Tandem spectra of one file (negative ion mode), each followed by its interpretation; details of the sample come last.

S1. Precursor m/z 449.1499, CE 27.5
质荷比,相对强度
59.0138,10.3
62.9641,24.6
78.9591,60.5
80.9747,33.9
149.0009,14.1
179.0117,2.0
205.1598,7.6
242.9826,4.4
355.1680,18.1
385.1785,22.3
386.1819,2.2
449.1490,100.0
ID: C19H31O8P2-; most likely C19H32O8P2 as [M-H]-. No structure assigned.
Peaks:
59.0138 C2H3O2-
78.9591 O3P-
80.9747 H2O3P-
149.0009 C4H6O4P-
205.1598 C14H21O-
355.1680 C18H28O5P- loss of CH3O3P
449.1490 precursor

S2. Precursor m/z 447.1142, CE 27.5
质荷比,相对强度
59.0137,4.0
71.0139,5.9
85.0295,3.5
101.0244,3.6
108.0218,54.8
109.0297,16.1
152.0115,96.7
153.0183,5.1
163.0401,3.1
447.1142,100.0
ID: [M-H]- of C18H24O13; a weak lead is O=C(O)c1cc(OC2OC(CO)C(O)C(O)C2OC2OCC(O)(CO)C2O)ccc1O or something close to it. Class: Organooxygen compounds.
Peaks:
59.0137 C2H3O2-
71.0139 C3H3O2-
108.0218 C6H4O2-•
109.0297 C6H5O2-
152.0115 C7H4O4-•
447.1142 precursor
Candidates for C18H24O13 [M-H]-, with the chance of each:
O=C(O)c1cc(OC2OC(CO)C(O)C(O)C2OC2OCC(O)(CO)C2O)ccc1O, p=0.64
not listed, p=0.36

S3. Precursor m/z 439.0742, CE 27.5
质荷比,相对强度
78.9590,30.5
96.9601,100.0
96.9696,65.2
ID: Candidate ion formulas, none certain: C19H20ClN2O6S- 0.43.

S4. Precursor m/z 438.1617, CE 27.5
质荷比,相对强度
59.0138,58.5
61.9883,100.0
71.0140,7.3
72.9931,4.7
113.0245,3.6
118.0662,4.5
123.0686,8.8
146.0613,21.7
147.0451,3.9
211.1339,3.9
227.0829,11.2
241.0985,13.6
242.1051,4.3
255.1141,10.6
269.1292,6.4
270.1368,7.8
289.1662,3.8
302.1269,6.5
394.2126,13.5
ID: Fragments with one fitting formula: 71.0140 C3H3O2-, 59.0138 C2H3O2-.

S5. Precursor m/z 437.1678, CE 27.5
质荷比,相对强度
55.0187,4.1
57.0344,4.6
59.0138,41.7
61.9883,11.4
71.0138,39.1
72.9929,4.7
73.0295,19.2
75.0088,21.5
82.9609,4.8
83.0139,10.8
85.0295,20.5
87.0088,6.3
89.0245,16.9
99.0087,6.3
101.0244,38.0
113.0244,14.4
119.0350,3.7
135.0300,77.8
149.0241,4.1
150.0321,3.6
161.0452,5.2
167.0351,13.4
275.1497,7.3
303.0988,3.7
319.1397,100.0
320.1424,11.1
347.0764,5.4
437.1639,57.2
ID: Candidate ion formulas, none certain: C19H25N4O8- 0.53. Assuming C19H25N4O8-: assigned ions: 167.0351 C8H7O4-, 161.0452 C6H9O5-, 149.0241 C8H5O3-, 135.0300 C4H7O5-, 113.0244 C5H5O3-, 101.0244 C4H5O3-, 99.0087 C4H3O3-, 89.0245 C3H5O3-, 87.0088 C3H3O3-, 85.0295 C4H5O2-, 83.0139 C4H3O2-, 75.0088 C2H3O3-, 73.0295 C3H5O2-, 72.9929 C2HO3-, 71.0138 C3H3O2-, 59.0138 C2H3O2-, 57.0344 C3H5O-, 55.0187 C3H3O-.

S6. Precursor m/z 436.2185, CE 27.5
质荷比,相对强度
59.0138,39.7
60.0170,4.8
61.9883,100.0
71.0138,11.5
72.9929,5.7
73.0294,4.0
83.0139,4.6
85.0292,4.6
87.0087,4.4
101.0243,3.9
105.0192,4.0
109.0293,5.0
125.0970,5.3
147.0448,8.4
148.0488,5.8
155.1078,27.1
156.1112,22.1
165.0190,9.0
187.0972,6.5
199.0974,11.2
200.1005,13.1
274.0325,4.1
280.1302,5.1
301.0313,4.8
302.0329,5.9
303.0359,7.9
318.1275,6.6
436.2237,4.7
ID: Fragments with one fitting formula: 72.9929 C2HO3-, 71.0138 C3H3O2-, 59.0138 C2H3O2-.

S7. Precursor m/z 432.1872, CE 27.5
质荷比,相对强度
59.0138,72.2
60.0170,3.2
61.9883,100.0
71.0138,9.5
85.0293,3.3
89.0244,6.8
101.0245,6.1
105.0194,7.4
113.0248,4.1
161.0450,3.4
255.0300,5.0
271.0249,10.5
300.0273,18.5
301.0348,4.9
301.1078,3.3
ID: Fragments with one fitting formula: 105.0194 C3H5O4-, 101.0245 C4H5O3-, 89.0244 C3H5O3-, 71.0138 C3H3O2-, 59.0138 C2H3O2-.

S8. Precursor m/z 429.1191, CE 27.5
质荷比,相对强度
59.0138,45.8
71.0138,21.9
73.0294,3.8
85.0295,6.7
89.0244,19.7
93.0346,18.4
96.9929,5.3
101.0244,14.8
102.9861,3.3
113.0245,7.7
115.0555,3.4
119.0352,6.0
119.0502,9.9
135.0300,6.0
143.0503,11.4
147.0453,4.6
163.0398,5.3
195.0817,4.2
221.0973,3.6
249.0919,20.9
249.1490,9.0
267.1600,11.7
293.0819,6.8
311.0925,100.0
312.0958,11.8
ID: C22H21O9-; most likely C22H22O9 as [M-H]-. No structure assigned.
Peaks:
59.0138 C2H3O2-
71.0138 C3H3O2-
85.0295 C4H5O2-
89.0244 C3H5O3-
93.0346 C6H5O-
96.9929 C4HO3-
101.0244 C4H5O3-
113.0245 C5H5O3-
119.0352 C4H7O4-
119.0502 C8H7O-
135.0300 C4H7O5-
143.0503 C10H7O-
147.0453 C9H7O2-
163.0398 C9H7O3-
195.0817 C14H11O-
249.0919 C17H13O2-
293.0819 C18H13O4-
311.0925 C18H15O5-

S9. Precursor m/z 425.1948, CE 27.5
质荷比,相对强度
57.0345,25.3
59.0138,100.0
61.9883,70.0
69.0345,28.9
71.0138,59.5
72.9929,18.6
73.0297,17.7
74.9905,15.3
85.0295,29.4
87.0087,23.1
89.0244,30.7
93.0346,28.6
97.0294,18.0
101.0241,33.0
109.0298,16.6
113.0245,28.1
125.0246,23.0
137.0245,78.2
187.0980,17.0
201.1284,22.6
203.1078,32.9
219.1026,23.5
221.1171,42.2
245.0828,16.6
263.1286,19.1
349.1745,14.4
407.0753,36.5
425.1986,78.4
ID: Fragments with one fitting formula: 125.0246 C6H5O3-, 113.0245 C5H5O3-, 109.0298 C6H5O2-, 93.0346 C6H5O-, 89.0244 C3H5O3-, 87.0087 C3H3O3-, 85.0295 C4H5O2-, 73.0297 C3H5O2-, 72.9929 C2HO3-, 71.0138 C3H3O2-, 69.0345 C4H5O-, 59.0138 C2H3O2-, 57.0345 C3H5O-. Often a marker: 113.0245 (hexuronic acid or hexose fragment), 93.0346 (phenolate), 89.0244 (lactate); isomers are possible.

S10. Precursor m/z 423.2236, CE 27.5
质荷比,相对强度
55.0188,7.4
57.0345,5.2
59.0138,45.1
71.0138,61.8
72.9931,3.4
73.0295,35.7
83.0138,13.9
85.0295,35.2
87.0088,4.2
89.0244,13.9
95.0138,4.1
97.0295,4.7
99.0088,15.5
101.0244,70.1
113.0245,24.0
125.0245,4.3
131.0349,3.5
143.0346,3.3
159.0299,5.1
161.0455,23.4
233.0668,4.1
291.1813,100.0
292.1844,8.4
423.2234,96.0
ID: [M-H]- of C19H36O10; a weak lead is CCCCCCCCOC1OC(COC2OCC(O)C(O)C2O)C(O)C(O)C1O or something close to it. Class: Fatty Acyls.
Peaks:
55.0188 C3H3O-
57.0345 C3H5O-
59.0138 C2H3O2-
71.0138 C3H3O2-
73.0295 C3H5O2-
83.0138 C4H3O2-
85.0295 C4H5O2-
87.0088 C3H3O3-
89.0244 C3H5O3-
95.0138 C5H3O2-
97.0295 C5H5O2-
99.0088 C4H3O3-
101.0244 C4H5O3-
113.0245 C5H5O3-
125.0245 C6H5O3-
159.0299 C6H7O5-
161.0455 C6H9O5-
233.0668 C9H13O7-
291.1813 C14H27O6-
423.2234 precursor

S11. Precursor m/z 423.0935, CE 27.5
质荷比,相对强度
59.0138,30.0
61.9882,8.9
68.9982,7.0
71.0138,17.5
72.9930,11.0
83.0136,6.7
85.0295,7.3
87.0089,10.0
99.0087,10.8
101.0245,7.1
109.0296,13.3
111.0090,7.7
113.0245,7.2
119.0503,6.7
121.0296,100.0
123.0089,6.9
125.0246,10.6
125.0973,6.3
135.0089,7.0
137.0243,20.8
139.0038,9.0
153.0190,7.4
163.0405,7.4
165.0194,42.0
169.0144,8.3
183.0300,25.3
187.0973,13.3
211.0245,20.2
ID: Fragments with one fitting formula: 125.0973 C8H13O-, 125.0246 C6H5O3-, 113.0245 C5H5O3-, 111.0090 C5H3O3-, 109.0296 C6H5O2-, 101.0245 C4H5O3-, 99.0087 C4H3O3-, 87.0089 C3H3O3-, 85.0295 C4H5O2-, 83.0136 C4H3O2-, 72.9930 C2HO3-, 71.0138 C3H3O2-, 59.0138 C2H3O2-.

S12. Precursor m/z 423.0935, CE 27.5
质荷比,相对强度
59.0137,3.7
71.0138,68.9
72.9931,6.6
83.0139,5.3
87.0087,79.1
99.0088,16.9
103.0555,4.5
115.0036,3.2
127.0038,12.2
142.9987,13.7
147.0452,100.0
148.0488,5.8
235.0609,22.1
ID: C19H19O11-; most likely C19H20O11 as [M-H]-. No structure assigned.
Peaks:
71.0138 C3H3O2-
72.9931 C2HO3-
83.0139 C4H3O2-
87.0087 C3H3O3-
99.0088 C4H3O3-
103.0555 C8H7-
127.0038 C5H3O4-
142.9987 C5H3O5-
147.0452 C9H7O2-
235.0609 C12H11O5-

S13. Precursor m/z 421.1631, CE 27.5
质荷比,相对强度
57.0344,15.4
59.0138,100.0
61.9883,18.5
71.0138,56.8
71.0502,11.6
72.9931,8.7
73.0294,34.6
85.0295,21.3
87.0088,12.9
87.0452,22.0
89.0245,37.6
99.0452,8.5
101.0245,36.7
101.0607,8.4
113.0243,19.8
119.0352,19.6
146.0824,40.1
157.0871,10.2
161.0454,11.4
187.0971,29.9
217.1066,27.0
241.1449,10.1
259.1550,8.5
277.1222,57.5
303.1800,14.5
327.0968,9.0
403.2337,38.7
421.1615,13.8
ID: Fragments with one fitting formula: 157.0871 C8H13O3-, 146.0824 C6H12NO3-, 113.0243 C5H5O3-, 101.0245 C4H5O3-, 99.0452 C5H7O2-, 89.0245 C3H5O3-, 87.0452 C4H7O2-, 87.0088 C3H3O3-, 85.0295 C4H5O2-, 73.0294 C3H5O2-, 72.9931 C2HO3-, 71.0502 C4H7O-, 71.0138 C3H3O2-, 59.0138 C2H3O2-, 57.0344 C3H5O-. Often a marker: 113.0243 (hexuronic acid or hexose fragment), 89.0245 (lactate); isomers are possible.

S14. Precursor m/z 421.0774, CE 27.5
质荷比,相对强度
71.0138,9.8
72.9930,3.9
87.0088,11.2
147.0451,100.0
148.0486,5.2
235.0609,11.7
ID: Fragments with one fitting formula: 87.0088 C3H3O3-, 71.0138 C3H3O2-. Candidate ion formulas, none certain: C13H18N4O10P- 0.44.

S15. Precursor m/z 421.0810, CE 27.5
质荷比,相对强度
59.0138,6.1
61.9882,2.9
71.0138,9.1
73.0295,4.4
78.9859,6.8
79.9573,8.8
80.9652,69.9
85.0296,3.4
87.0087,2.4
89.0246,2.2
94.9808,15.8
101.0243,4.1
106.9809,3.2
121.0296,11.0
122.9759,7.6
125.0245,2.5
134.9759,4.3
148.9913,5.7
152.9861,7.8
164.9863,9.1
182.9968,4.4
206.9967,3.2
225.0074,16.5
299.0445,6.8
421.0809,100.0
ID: C16H21O11S-; most likely C16H22O11S as [M-H]-. No structure assigned.
Peaks:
59.0138 C2H3O2-
71.0138 C3H3O2-
73.0295 C3H5O2-
78.9859 CH3O2S-
80.9652 HO3S-
85.0296 C4H5O2-
94.9808 CH3O3S-
101.0243 C4H5O3-
106.9809 C2H3O3S-
121.0296 C7H5O2-
122.9759 C2H3O4S-
134.9759 C3H3O4S-
148.9913 C4H5O4S-
152.9861 C3H5O5S-
164.9863 C4H5O5S-
182.9968 C4H7O6S-
206.9967 C6H7O6S-
225.0074 C6H9O7S-
299.0445 C9H15O9S-
421.0809 precursor

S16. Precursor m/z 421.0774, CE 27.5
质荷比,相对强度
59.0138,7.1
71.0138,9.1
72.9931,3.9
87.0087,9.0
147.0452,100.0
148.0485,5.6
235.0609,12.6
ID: Fragments with one fitting formula: 87.0087 C3H3O3-, 71.0138 C3H3O2-, 59.0138 C2H3O2-. Candidate ion formulas, none certain: C13H18N4O10P- 0.44.

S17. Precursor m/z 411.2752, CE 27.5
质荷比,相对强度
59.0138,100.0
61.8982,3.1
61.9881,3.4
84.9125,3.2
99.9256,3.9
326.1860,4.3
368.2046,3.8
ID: Fragments with one fitting formula: 59.0138 C2H3O2-. Candidate ion formulas, none certain: C23H39O6- 0.50.

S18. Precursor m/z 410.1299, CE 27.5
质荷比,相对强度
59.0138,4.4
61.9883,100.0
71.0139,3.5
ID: Candidate ion formulas, none certain: C15H24NO12- 0.87.

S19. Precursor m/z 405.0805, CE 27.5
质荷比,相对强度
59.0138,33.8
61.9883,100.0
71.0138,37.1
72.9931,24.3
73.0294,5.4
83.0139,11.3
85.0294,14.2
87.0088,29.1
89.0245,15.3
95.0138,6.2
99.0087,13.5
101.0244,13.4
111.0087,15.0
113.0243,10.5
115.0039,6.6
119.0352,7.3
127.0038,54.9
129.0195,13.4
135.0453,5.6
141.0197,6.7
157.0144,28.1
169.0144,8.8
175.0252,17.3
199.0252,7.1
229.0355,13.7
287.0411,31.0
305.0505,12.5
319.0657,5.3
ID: Fragments with one fitting formula: 141.0197 C6H5O4-, 127.0038 C5H3O4-, 115.0039 C4H3O4-, 113.0243 C5H5O3-, 111.0087 C5H3O3-, 101.0244 C4H5O3-, 99.0087 C4H3O3-, 95.0138 C5H3O2-, 89.0245 C3H5O3-, 87.0088 C3H3O3-, 85.0294 C4H5O2-, 83.0139 C4H3O2-, 73.0294 C3H5O2-, 72.9931 C2HO3-, 71.0138 C3H3O2-, 59.0138 C2H3O2-. Often a marker: 89.0245 (lactate); isomers are possible.

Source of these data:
Source given for the study: Euonymus alatus
Instrument: Q Exactive
Data set: Reference metabolome of Euonymus alatus, several tissues, redundant spectra removed
